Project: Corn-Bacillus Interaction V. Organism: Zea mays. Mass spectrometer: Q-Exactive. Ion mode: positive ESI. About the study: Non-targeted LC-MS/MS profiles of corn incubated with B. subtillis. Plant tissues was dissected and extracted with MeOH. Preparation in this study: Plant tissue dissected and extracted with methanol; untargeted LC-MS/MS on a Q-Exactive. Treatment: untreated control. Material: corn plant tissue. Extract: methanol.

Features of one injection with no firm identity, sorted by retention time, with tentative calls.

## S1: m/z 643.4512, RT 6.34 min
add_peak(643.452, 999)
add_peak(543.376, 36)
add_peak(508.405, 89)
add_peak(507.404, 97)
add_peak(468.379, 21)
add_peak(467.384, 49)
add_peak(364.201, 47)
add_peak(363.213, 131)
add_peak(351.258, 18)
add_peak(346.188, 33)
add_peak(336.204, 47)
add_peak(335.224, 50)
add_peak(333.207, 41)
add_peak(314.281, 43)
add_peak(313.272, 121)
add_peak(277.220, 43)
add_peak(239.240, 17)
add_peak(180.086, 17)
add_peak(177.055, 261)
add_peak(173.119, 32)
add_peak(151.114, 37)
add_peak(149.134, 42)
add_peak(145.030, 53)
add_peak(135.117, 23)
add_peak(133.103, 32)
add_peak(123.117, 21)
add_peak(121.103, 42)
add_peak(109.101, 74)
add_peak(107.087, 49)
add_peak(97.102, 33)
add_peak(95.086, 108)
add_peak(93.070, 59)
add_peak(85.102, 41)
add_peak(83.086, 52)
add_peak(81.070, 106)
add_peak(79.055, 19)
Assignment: Fragments with one fitting formula: 135.117 C10H15+, 123.117 C9H15+, 109.101 C8H13+, 97.102 C7H13+, 95.086 C7H11+, 93.070 C7H9+, 85.102 C6H13+, 83.086 C6H11+, 81.070 C6H9+, 79.055 C6H7+. Formula: undetermined. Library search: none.

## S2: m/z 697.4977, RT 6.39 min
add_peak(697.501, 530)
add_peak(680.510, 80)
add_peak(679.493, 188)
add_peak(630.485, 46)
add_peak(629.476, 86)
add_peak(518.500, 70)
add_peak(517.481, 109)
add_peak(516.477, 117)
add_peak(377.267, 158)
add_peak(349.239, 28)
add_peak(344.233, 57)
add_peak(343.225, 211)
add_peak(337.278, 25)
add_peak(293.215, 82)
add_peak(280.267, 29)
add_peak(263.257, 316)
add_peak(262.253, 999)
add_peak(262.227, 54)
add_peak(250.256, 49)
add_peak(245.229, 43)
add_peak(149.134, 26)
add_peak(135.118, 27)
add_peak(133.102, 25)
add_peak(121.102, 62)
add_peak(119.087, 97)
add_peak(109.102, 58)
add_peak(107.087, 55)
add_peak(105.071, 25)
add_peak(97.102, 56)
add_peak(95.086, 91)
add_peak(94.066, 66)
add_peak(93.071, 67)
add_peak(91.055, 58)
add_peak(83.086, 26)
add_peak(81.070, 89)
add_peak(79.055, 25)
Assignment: Fragments with one fitting formula: 107.087 C8H11+, 97.102 C7H13+, 95.086 C7H11+, 94.066 C6H8N+, 93.071 C7H9+, 91.055 C7H7+, 81.070 C6H9+. Formula: undetermined. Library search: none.

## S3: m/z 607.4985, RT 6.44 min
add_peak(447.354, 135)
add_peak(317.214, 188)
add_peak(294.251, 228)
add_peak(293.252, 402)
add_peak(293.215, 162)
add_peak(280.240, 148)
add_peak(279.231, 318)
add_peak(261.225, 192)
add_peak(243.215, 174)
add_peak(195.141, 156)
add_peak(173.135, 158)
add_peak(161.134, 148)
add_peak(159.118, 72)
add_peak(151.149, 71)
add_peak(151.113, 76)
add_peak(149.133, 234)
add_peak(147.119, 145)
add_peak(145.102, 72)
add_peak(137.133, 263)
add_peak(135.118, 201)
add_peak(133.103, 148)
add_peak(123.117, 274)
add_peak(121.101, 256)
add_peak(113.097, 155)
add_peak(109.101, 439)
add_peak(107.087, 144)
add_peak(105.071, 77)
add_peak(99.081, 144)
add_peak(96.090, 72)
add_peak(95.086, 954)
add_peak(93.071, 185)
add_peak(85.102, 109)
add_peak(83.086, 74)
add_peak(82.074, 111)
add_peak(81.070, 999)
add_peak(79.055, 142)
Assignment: Fragments with one fitting formula: 149.133 C11H17+, 137.133 C10H17+, 123.117 C9H15+, 121.101 C9H13+, 109.101 C8H13+, 107.087 C8H11+, 99.081 C6H11O+, 95.086 C7H11+, 93.071 C7H9+, 85.102 C6H13+, 83.086 C6H11+, 81.070 C6H9+, 79.055 C6H7+. Formula: undetermined. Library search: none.
